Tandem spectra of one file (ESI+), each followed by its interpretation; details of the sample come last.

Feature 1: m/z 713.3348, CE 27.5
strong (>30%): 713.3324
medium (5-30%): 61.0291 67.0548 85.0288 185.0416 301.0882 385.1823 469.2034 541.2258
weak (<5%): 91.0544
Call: Best ion formula, uncertain: C33H54NaO15+. Confidence 0.63.
Peak formulas, by exact mass: 713.3324 precursor; 469.2034 C21H34NaO10+; 385.1823 C17H30NaO8+; 301.0882 C11H18NaO8+; 185.0416 C6H10NaO5+; 91.0544 C7H7+; 85.0288 C4H5O2+; 67.0548 C5H7+; 61.0291 C2H5O2+

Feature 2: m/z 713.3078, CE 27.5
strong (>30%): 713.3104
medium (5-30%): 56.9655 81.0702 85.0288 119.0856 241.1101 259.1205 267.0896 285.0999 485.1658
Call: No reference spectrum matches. No confident formula. Low-mass fragments fit 119.0856 C9H11+, 85.0288 C4H5O2+, 81.0702 C6H9+.

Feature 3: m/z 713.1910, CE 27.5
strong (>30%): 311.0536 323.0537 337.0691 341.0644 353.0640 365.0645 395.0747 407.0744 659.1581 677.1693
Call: Likely formula C31H36O19 ([M+H]+, ion C31H37O19+). Confidence 0.94.
Peak formulas, by exact mass: 677.1693 C31H33O17+ (2 H2O lost); 659.1581 C31H31O16+ (3 H2O lost); 395.0747 C21H15O8+; 365.0645 C20H13O7+; 353.0640 C19H13O7+; 341.0644 C18H13O7+; 337.0691 C19H13O6+; 323.0537 C18H11O6+; 311.0536 C17H11O6+

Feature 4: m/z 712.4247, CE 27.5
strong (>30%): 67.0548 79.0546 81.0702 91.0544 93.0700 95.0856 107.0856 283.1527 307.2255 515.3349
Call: Likely formula C37H58O12 ([M+NH4]+, ion C37H62NO12+). Confidence 0.84.
Peak formulas, by exact mass: 515.3349 C31H47O6+ (C6H15NO6 lost); 307.2255 C19H31O3+; 283.1527 C15H23O5+; 107.0856 C8H11+; 95.0856 C7H11+; 93.0700 C7H9+; 91.0544 C7H7+; 81.0702 C6H9+; 79.0546 C6H7+; 67.0548 C5H7+

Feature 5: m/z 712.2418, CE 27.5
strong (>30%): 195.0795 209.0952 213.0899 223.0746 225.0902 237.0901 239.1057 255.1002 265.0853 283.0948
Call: Likely formula C32H38O17 ([M+NH4]+, ion C32H42NO17+). Confidence 0.80.
Peak formulas, by exact mass: 265.0853 C17H13O3+; 239.1057 C16H15O2+; 237.0901 C16H13O2+; 225.0902 C15H13O2+; 223.0746 C15H11O2+; 213.0899 C14H13O2+; 209.0952 C15H13O+; 195.0795 C14H11O+

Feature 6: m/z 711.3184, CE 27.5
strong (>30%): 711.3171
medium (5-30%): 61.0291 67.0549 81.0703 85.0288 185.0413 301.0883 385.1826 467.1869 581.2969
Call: Best ion formula, uncertain: C33H52NaO15+. Confidence 0.63.
Peak formulas, by exact mass: 711.3171 precursor; 581.2969 C30H45O11+ (C3H7NaO4 lost); 467.1869 C21H32NaO10+; 385.1826 C17H30NaO8+; 301.0883 C11H18NaO8+; 185.0413 C6H10NaO5+; 85.0288 C4H5O2+; 81.0703 C6H9+; 67.0549 C5H7+; 61.0291 C2H5O2+
Structure candidates for C33H52O15 [M+Na]+, most likely first: 14% Nitric oxide production-IN-1, C=C(CCC1(O)OC2CC3C4C(O)C(=O)C5(O)C(O)C(O)C(O)C(O)C5(C)C4CCC3(C)C2C1C)COC1OC(CO)C(O)C(O)C1O; 5% CC1COC2(CC1OC1OC(CO)C(O)C(O)C1O)OC1CC3C4C(O)C(=O)C5(O)C(O)C(O)C(O)C(O)C5(C)C4CCC3(C)C1C2C; 81% none of these

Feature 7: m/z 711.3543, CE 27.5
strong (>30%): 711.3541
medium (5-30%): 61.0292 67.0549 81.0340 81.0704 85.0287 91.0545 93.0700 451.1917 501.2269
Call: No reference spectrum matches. No confident formula. Low-mass fragments fit 93.0700 C7H9+, 91.0545 C7H7+, 85.0287 C4H5O2+, 81.0704 C6H9+. Often a marker: 91.0545 (benzyl or tropylium); isomers are possible.

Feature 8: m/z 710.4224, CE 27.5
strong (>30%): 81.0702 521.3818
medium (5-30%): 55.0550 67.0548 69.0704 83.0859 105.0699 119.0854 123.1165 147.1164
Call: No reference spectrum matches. Candidate ion formulas, none certain: C34H65NO12P+ (76% of fragment height). Low-mass fragments fit 147.1164 C11H15+, 123.1165 C9H15+, 119.0854 C9H11+, 105.0699 C8H9+, 83.0859 C6H11+, 81.0702 C6H9+.

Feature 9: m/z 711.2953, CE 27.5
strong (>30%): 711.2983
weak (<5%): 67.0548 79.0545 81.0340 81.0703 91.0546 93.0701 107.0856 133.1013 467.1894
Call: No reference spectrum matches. No confident formula. Low-mass fragments fit 133.1013 C10H13+, 107.0856 C8H11+, 93.0701 C7H9+, 91.0546 C7H7+, 81.0703 C6H9+, 81.0340 C5H5O+, 79.0545 C6H7+. Often a marker: 91.0546 (benzyl or tropylium); isomers are possible.

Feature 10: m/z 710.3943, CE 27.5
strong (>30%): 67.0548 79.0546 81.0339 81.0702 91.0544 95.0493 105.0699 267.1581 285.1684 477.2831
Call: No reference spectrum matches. No confident formula. Low-mass fragments fit 105.0699 C8H9+, 95.0493 C6H7O+, 91.0544 C7H7+, 81.0702 C6H9+, 81.0339 C5H5O+, 79.0546 C6H7+. Often a marker: 91.0544 (benzyl or tropylium); isomers are possible.

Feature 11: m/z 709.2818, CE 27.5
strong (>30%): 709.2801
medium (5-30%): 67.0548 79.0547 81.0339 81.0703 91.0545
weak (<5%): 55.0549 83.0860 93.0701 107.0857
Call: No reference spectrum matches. Candidate ion formulas, none certain: C31H50O16P+ (89% of fragment height); C36H46NaO13+ (89% of fragment height). Low-mass fragments fit 107.0857 C8H11+, 93.0701 C7H9+, 91.0545 C7H7+, 83.0860 C6H11+, 81.0703 C6H9+, 81.0339 C5H5O+, 79.0547 C6H7+. Often a marker: 91.0545 (benzyl or tropylium); isomers are possible.

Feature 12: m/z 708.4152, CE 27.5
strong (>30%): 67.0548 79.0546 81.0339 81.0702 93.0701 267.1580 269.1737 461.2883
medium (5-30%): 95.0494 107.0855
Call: Best ion formula, uncertain: C34H62NO14+. Confidence 0.77.
Peak formulas, by exact mass: 269.1737 C15H25O4+; 267.1580 C15H23O4+; 107.0855 C8H11+; 95.0494 C6H7O+; 93.0701 C7H9+; 81.0702 C6H9+; 81.0339 C5H5O+; 79.0546 C6H7+; 67.0548 C5H7+

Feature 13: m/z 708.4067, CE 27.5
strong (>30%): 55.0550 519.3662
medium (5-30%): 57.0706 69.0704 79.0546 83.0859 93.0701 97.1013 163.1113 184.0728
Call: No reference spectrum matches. No confident formula. Low-mass fragments fit 163.1113 C11H15O+, 97.1013 C7H13+, 93.0701 C7H9+, 83.0859 C6H11+, 79.0546 C6H7+.

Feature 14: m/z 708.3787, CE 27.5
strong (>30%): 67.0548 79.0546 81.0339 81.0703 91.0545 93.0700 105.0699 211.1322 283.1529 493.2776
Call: Likely formula C33H54O15 ([M+NH4]+, ion C33H58NO15+). Confidence 0.91.
Peak formulas, by exact mass: 283.1529 C15H23O5+; 211.1322 C12H19O3+; 105.0699 C8H9+; 93.0700 C7H9+; 91.0545 C7H7+; 81.0703 C6H9+; 81.0339 C5H5O+; 79.0546 C6H7+; 67.0548 C5H7+

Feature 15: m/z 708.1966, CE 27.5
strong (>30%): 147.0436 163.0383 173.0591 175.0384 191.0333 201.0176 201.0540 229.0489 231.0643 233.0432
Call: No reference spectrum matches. No confident formula.

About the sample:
Species named by the depositors: Nerium oleander
Acquired on: Q Exactive
Study: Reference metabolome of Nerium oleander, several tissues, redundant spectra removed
